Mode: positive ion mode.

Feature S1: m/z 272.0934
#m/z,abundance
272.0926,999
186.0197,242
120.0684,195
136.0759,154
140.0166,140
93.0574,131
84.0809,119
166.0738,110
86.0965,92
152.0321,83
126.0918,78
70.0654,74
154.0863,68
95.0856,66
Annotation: C10H19NNaO4S+; most likely C10H19NO4S as [M+Na]+. No structure assigned. Class: Carboxylic acids and derivatives. Another ion of the same compound would help confirm this. Estimated probability 0.79. Eluted at 1.9 min.

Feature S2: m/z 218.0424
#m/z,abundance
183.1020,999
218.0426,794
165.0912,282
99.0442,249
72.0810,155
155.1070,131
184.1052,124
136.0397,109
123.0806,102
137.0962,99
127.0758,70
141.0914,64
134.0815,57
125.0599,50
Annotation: The ion is C9H9NNaO4+. Another ion of the same compound would help confirm this. Some main peaks are unassigned, so the spectrum may be mixed. Eluted at 2.0 min.

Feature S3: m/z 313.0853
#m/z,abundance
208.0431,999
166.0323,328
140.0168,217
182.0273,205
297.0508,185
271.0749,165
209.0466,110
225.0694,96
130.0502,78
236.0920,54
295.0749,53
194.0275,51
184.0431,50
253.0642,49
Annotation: Losses from the precursor: C2H2O to 271.0749. Main product ions: 208.0431 C10H10NO2S+, 166.0323 C8H8NOS+. Likely Acetaminophen mercapturate, CC(=O)Nc1ccc(O)c(SCC(NC(C)=O)C(=O)O)c1 (C13H16N2O5S, [M+H]+). Estimated probability 0.74. Eluted at 2.0 min.
Possible structures for C13H16N2O5S [M+H]+ (probability): 74% Acetaminophen mercapturate, CC(=O)Nc1ccc(O)c(SCC(NC(C)=O)C(=O)O)c1 | 26% something else

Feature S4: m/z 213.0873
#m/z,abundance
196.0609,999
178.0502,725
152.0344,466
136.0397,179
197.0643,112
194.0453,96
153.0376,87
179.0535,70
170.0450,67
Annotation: Losses from the precursor: NH3 to 196.0609, H2O + NH3 to 178.0502. Main product ions: 196.0609 C9H10NO4+, 178.0502 C9H8NO3+, 152.0344 C7H6NO3+, 136.0397 C7H6NO2+. Likely N-Acetyl Mesalazine, CC(=O)Nc1ccc(O)c(C(=O)O)c1 (C9H9NO4, [M+NH4]+). Class: Benzene and substituted derivatives. Estimated probability 0.84. Eluted at 2.0 min.
Possible structures for C9H9NO4 [M+NH4]+ (probability): 84% N-Acetyl Mesalazine, CC(=O)Nc1ccc(O)c(C(=O)O)c1 | 3% 5-acetyl-2-amino-4-hydroxybenzoic acid, CC(=O)c1cc(C(=O)O)c(N)cc1O | 13% something else

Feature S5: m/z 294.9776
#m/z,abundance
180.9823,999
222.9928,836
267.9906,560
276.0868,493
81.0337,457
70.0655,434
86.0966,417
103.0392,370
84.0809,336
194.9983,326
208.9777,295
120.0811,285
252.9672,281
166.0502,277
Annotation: Losses from the precursor: C2H2O to 252.9672, C3H2O3 to 208.9777. Small ions: 86.0966 C5H12N+, 81.0337 C5H5O+, 70.0655 C4H8N+. Possible markers: 86.0966 (leucine or isoleucine immonium), 70.0655 (proline immonium). No formula scored well. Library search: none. Eluted at 2.0 min.

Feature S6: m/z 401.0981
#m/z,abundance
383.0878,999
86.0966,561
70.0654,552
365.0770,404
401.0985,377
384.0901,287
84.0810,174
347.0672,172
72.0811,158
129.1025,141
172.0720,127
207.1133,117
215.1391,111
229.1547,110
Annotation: Losses from the precursor: H2O to 383.0878, 2 H2O to 365.0770, 3 H2O to 347.0672. Small ions: 86.0966 C5H12N+, 84.0810 C5H10N+, 70.0654 C4H8N+. Possible markers: 86.0966 (leucine or isoleucine immonium), 84.0810 (lysine or pipecolate immonium), 70.0654 (proline immonium). No formula scored well. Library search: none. Eluted at 2.0 min.

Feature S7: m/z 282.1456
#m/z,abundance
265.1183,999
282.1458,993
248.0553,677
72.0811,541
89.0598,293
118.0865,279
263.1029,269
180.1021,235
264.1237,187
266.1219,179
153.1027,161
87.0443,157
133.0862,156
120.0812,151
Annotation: Losses from the precursor: NH3 to 265.1183, C5H7NO3 to 153.1027. Small ions: 118.0865 C5H12NO2+, 89.0598 C4H9O2+, 72.0811 C4H10N+. Possible markers: 89.0598 (polyethylene glycol unit). No formula scored well. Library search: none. Eluted at 2.1 min.

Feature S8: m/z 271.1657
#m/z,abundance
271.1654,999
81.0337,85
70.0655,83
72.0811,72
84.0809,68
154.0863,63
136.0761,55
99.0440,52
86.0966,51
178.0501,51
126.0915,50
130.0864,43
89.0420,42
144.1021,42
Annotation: Ion formula probably C13H23N2O4+. A better scan would help confirm this. Estimated probability 0.71. Eluted at 2.2 min.

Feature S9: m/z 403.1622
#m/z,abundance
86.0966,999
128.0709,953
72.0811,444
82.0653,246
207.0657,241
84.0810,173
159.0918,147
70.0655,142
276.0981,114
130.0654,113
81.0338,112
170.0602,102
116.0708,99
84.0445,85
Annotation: Small ions: 128.0709 C6H10NO2+, 86.0966 C5H12N+, 72.0811 C4H10N+. Possible markers: 86.0966 (leucine or isoleucine immonium). Ranked ion formulas (unconfirmed): C19H23N4O6+ (score 0.20, explains 93%). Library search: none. Eluted at 2.2 min.

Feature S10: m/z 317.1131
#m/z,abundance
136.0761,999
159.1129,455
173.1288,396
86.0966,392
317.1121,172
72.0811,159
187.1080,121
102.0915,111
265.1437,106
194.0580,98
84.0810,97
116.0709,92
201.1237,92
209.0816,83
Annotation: Ranked ion formulas (unconfirmed): C16H17N2O5+ (score 0.88, explains 85%). The first would be C16H16N2O5 as [M+H]+. If C16H17N2O5+: main product ions: 136.0761 C8H10NO+, 72.0811 C4H10N+. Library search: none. Eluted at 2.2 min.

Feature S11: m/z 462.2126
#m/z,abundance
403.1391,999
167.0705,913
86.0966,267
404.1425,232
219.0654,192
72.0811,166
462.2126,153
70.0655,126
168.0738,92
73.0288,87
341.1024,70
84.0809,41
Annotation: Losses from the precursor: C3H9N to 403.1391. Ranked ion formulas (unconfirmed): C24H32NO8+ (score 0.60, explains 79%). If C24H32NO8+: assigned ions: 403.1391 C21H23O8+, 167.0705 C9H11O3+. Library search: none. Eluted at 2.3 min.

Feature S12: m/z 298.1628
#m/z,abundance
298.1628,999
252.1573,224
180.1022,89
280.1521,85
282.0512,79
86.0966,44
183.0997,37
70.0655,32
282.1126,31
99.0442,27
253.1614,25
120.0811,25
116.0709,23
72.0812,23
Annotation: Losses from the precursor: H2O to 280.1521, CH2O2 to 252.1573. Ion formula probably C13H25NNaO5+. Another ion of the same compound would help confirm this. Estimated probability 0.85. Eluted at 2.3 min.

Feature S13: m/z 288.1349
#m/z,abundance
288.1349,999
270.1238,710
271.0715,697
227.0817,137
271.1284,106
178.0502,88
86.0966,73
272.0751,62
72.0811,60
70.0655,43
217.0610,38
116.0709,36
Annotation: Losses from the precursor: H2O to 270.1238. Assigned ions: 270.1238 C15H16N3O2+, 227.0817 C13H11N2O2+, 178.0502 C9H8NO3+. Ion formula probably C15H18N3O3+. Estimated probability 0.59. Eluted at 2.4 min.

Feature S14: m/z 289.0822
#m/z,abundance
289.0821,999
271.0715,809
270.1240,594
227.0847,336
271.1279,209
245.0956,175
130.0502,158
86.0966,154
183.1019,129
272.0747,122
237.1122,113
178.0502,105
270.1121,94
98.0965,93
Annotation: Losses from the precursor: H2O to 271.0715. Assigned ions: 271.0715 C14H11N2O4+, 178.0502 C9H8NO3+, 130.0502 C5H8NO3+. Ion formula probably C14H13N2O5+. Eluted at 2.4 min.

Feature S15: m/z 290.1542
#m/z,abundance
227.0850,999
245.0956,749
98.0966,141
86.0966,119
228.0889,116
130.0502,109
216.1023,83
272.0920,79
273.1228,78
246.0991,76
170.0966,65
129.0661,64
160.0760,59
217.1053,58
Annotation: Losses from the precursor: C2H7N to 245.0956. Small ions: 130.0502 C5H8NO3+, 98.0966 C6H12N+, 86.0966 C5H12N+. No formula scored well. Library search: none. Eluted at 2.4 min.

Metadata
Sample origin: Homo sapiens
Acquired on: Q Exactive
Study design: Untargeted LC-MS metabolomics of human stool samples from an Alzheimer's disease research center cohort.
Material: stool
Study: U19 Stanford ADRC Samples
Accession: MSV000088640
